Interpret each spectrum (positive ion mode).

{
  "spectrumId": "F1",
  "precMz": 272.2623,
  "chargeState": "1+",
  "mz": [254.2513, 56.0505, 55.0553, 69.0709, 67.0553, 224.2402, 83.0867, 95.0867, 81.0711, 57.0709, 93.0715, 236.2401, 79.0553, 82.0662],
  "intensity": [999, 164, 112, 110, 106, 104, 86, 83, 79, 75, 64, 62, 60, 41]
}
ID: Mass differences fit H2O to 254.2513. Low-mass fragments fit 69.0709 C5H9+, 67.0553 C5H7+, 57.0709 C4H9+, 56.0505 C3H6N+, 55.0553 C4H7+. Formula: undetermined. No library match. Elutes at 374 s.

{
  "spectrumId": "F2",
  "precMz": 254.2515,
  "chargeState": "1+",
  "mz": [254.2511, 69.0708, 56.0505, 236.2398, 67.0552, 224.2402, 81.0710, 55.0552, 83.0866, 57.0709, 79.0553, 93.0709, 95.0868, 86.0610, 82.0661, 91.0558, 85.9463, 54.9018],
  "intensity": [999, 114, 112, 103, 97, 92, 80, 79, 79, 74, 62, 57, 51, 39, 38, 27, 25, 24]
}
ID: Mass differences fit H2O to 236.2398, CH2O to 224.2402. Formula: undetermined. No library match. Elutes at 377 s.

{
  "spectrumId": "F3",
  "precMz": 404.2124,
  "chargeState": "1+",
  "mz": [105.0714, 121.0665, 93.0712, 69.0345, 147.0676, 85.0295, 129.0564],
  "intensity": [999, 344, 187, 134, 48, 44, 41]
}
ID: Best ion formula, uncertain: C19H34NO6S+. A better scan would help confirm this. Some main peaks are unassigned, so the spectrum may be mixed. Elutes at 378 s.

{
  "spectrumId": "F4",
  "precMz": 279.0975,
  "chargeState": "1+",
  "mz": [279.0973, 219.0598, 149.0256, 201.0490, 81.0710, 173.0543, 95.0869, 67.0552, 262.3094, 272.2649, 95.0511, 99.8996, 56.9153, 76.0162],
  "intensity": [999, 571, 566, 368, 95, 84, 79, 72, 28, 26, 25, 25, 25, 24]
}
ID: Mass differences fit C6H6 to 201.0490. Low-mass fragments fit 81.0710 C6H9+, 67.0552 C5H7+. Formula: undetermined. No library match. Elutes at 379 s.

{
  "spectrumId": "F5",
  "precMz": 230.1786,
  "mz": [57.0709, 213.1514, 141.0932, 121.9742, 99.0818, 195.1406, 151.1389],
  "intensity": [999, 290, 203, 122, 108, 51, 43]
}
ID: Mass differences fit NH3 to 213.1514. Formula: undetermined. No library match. Elutes at 381 s.

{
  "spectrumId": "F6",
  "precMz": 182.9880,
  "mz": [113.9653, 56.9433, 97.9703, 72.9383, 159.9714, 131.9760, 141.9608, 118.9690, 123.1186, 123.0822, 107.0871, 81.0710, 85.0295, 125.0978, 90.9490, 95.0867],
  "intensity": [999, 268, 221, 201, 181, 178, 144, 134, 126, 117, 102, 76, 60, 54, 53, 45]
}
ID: Reads as inorganic or metal-containing ion. Estimated probability 0.80. Elutes at 381 s.

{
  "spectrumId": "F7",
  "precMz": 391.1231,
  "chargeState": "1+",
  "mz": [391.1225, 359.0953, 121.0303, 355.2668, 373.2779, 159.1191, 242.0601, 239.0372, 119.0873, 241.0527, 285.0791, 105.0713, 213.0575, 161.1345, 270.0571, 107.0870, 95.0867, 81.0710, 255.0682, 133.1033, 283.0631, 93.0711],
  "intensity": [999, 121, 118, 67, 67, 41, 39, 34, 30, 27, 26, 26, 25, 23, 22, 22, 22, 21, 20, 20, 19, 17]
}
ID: Mass differences fit CH4O to 359.0953. Low-mass fragments fit 95.0867 C7H11+, 93.0711 C7H9+, 81.0710 C6H9+. Formula: undetermined. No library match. Elutes at 382 s.

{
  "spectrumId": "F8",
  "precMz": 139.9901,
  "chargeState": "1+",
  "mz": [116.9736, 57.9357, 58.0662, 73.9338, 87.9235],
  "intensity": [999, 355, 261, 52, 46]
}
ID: Reads as inorganic or metal-containing ion. Estimated probability 0.80. Elutes at 383 s.

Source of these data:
Organism: Mus musculus
MS platform: Q Exactive
Study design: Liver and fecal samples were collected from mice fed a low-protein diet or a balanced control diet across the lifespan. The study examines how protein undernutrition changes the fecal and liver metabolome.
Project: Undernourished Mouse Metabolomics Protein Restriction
